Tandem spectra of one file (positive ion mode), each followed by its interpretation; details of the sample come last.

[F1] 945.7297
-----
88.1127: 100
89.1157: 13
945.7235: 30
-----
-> Ion formula C59H102KO6+; adduct and structure open. Another ion of the same compound would help confirm this. RT 620 s.

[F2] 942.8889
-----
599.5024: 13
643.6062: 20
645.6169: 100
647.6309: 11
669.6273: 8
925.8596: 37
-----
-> Tentative composition C61H116NO5+. RT 676 s.
Fragment ions: 925.8596 = C61H113O5+ (loss of NH3); 647.6309 = C43H83O3+; 645.6169 = C43H81O3+

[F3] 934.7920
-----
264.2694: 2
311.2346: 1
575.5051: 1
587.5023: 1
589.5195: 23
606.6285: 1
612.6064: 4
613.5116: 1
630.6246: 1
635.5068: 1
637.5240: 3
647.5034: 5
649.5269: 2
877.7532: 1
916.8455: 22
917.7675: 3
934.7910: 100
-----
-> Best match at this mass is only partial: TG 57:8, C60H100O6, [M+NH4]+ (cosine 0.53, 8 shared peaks). RT 610 s.

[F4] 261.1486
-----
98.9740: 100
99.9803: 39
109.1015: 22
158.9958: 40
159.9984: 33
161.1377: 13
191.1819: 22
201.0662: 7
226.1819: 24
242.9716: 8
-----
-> Tentative composition C16H21O3+. Another ion of the same compound would help confirm this. RT 675 s.

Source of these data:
Organism: Homo sapiens
This injection: neuropathy: no neuropathy; method: reversed-phase LC-MS QTOF positive mode; material: plasma; clinical group: Pre-diabetic
Project: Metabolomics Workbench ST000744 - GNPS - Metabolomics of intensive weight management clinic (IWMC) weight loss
